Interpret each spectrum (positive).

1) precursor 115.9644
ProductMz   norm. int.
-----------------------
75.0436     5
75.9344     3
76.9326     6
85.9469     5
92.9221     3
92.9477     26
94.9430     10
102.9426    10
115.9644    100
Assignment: Likely inorganic or metal-containing ion. (p = 0.80). Elutes at 444 s.

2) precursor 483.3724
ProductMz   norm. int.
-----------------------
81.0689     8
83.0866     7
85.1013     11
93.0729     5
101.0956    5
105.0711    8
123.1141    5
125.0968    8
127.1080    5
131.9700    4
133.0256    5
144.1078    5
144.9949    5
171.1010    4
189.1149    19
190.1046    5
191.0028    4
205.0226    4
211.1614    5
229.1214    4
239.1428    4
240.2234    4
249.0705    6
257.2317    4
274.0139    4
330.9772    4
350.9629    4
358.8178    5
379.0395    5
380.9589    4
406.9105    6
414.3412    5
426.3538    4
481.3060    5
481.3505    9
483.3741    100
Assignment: Small ions: 105.0711 C8H9+, 85.1013 C6H13+, 83.0866 C6H11+. No formula scored well. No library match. Elutes at 444 s.

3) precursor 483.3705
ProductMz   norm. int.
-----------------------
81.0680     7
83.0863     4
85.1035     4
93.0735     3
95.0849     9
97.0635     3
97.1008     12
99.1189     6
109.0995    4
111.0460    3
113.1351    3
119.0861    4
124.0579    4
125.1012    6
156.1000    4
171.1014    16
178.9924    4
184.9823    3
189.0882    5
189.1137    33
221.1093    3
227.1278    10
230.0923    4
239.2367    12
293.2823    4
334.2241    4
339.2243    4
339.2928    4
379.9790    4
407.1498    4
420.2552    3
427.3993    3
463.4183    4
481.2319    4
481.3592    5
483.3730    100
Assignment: Small ions: 119.0861 C9H11+, 97.1008 C7H13+, 83.0863 C6H11+. No formula scored well. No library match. Elutes at 444 s.

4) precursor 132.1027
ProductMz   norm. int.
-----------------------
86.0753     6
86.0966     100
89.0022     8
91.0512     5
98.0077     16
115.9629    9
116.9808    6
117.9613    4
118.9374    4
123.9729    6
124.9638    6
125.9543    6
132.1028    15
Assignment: [M+H]+ of C6H13NO2; a weak lead is Leucine, CC(C)CC(N)C(=O)O or something close to it. Likely class: Carboxylic acids and derivatives. (p = 0.51). Elutes at 445 s.
Possible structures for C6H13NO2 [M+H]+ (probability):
  Leucine, CC(C)CC(N)C(=O)O (0.51)
  Isoleucine, CCC(C)C(N)C(=O)O (0.06)
  other (0.43)
Peak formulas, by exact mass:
  86.0966: C5H12N+ loss of CH2O2
  132.1028: C6H14NO2+ precursor

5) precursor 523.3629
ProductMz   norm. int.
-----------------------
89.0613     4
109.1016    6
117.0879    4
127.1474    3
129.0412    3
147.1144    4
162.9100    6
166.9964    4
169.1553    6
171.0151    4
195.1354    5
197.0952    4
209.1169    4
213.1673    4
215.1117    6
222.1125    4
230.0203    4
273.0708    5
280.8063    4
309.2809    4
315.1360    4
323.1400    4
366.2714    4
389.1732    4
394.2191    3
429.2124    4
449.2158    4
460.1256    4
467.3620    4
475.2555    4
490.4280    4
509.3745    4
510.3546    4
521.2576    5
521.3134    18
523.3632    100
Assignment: Ion formula probably C28H52NaO7+. A better scan would help confirm this. Elutes at 445 s.

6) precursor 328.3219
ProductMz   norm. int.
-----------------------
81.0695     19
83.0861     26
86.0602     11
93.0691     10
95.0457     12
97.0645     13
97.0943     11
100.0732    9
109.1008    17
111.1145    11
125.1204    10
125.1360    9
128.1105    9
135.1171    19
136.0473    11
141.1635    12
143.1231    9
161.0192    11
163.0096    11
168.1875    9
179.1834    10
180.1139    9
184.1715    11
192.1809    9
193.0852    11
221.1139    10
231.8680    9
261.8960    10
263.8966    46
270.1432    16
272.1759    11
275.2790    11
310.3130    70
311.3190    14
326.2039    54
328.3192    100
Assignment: Composition C20H42NO2+; not identified further. Elutes at 446 s.

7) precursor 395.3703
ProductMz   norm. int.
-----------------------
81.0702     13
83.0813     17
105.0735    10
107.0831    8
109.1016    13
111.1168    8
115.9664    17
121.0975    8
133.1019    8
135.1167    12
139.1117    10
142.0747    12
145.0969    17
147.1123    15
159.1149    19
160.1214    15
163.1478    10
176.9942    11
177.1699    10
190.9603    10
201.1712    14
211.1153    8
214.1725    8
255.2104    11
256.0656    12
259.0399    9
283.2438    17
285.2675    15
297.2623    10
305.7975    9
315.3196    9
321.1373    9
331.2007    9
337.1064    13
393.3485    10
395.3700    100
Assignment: Ion formula probably C29H47+. A better scan would help confirm this. Some main peaks are unassigned, so the spectrum may be mixed. Elutes at 449 s.

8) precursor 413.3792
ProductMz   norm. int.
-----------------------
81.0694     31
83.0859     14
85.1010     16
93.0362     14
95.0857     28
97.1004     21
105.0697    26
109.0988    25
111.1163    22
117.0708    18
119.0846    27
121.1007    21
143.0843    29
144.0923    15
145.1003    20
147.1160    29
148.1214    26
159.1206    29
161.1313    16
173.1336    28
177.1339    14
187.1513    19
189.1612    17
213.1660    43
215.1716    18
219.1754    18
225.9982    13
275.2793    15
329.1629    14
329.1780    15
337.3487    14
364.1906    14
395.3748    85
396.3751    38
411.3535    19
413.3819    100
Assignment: Ion formula probably C29H49O+. Elutes at 450 s.

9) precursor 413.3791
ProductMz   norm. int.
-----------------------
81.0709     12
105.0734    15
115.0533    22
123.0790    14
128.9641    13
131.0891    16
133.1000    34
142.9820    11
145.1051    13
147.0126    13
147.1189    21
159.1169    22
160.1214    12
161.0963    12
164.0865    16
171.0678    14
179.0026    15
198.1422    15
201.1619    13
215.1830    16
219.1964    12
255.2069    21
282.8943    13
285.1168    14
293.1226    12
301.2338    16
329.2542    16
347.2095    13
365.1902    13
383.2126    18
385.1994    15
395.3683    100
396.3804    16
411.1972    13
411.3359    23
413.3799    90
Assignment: Composition C29H49O+; not identified further. Some main peaks are unassigned, so the spectrum may be mixed. Elutes at 451 s.

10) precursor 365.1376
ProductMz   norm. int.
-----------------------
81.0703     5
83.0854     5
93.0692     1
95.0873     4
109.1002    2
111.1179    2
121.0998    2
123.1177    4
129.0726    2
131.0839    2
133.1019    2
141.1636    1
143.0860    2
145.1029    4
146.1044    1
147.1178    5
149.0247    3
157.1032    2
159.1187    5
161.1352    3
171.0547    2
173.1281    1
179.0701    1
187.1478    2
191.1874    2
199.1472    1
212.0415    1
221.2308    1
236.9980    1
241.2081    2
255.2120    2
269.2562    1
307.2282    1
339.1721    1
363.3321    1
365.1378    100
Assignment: Ion formula probably C20H22NaO5+. A better scan would help confirm this. Elutes at 452 s.

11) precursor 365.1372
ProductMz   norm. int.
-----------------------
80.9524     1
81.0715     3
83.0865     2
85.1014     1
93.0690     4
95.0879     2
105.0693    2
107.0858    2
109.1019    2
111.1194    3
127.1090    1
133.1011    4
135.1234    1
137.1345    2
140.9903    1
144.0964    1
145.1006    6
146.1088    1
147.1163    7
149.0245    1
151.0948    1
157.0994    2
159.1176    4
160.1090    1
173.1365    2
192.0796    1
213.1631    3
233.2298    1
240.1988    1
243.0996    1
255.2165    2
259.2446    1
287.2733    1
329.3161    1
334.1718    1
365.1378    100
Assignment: Ion formula probably C20H22NaO5+. (p = 0.57). Elutes at 453 s.
Peak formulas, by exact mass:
  83.0865: C6H11+
  85.1014: C6H13+
  93.0690: C7H9+
  105.0693: C8H9+
  107.0858: C8H11+
  109.1019: C8H13+
  133.1011: C10H13+
  145.1006: C11H13+
  146.1088: C11H14+•
  147.1163: C11H15+
  149.0245: C8H5O3+
  159.1176: C12H15+
  192.0796: C11H12O3+•
  243.0996: C13H16NaO3+
  365.1378: C20H22NaO5+ precursor

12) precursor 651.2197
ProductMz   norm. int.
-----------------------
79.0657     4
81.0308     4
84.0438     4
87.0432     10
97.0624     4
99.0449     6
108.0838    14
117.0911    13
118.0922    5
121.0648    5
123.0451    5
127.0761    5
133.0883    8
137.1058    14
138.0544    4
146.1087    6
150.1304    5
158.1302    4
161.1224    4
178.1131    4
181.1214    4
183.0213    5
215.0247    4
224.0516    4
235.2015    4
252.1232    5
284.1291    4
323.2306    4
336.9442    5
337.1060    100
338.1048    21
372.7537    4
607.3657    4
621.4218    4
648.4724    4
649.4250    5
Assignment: Ion formula probably C36H36NaO10+. A better scan would help confirm this. (p = 0.79). Elutes at 454 s.
Peak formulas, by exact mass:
  87.0432: C4H7O2+
  99.0449: C5H7O2+
  117.0911: C6H13O2+
  121.0648: C8H9O+
  123.0451: C7H7O2+
  127.0761: C7H11O2+

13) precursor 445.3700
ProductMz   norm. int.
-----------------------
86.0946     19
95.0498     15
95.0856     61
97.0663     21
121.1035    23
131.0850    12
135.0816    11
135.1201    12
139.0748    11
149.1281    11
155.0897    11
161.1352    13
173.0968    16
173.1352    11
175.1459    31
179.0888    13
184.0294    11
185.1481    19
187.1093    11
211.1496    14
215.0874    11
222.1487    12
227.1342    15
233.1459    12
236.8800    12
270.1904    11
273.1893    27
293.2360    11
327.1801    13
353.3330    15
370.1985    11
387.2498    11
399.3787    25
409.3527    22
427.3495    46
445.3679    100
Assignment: Small ions: 149.1281 C6H17N2O2+, 135.0816 C9H11O+, 95.0856 C7H11+. No formula scored well. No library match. Elutes at 455 s.

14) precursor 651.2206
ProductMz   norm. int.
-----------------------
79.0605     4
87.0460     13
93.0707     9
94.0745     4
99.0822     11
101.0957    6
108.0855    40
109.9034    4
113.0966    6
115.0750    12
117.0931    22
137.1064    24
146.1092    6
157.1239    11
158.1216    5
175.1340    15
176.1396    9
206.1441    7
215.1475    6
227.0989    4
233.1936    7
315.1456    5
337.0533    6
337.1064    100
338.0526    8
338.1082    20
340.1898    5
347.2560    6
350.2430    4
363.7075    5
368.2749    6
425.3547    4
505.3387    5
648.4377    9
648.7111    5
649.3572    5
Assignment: Ion formula probably C36H36NaO10+. A better scan would help confirm this. Elutes at 456 s.

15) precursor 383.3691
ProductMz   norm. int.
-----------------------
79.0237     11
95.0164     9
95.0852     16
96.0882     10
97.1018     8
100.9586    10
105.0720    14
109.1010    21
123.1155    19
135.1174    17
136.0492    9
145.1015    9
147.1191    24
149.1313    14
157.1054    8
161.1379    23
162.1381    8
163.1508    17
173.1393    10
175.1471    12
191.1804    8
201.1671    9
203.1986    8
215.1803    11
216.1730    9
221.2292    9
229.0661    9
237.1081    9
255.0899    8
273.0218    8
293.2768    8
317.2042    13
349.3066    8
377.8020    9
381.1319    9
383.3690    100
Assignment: Composition C28H47+; not identified further. A better scan would help confirm this. Elutes at 459 s.

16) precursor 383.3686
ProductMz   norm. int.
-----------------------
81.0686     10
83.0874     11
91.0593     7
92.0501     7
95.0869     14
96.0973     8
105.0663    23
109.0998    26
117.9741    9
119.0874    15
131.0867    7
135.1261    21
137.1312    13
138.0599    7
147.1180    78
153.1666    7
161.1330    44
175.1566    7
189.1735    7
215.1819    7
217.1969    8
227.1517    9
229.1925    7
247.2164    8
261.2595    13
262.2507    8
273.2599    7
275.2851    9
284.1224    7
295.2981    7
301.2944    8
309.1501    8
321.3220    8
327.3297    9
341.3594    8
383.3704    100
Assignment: Composition C28H47+; not identified further. A better scan would help confirm this. Elutes at 460 s.

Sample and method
Source: Homo sapiens
Instrument: maXis
Extract: ethanol extraction
Material: stool
Recent antibiotic use: <1 week
Dataset: CMI - UVA Fecal Metabolomics 10.11.2018
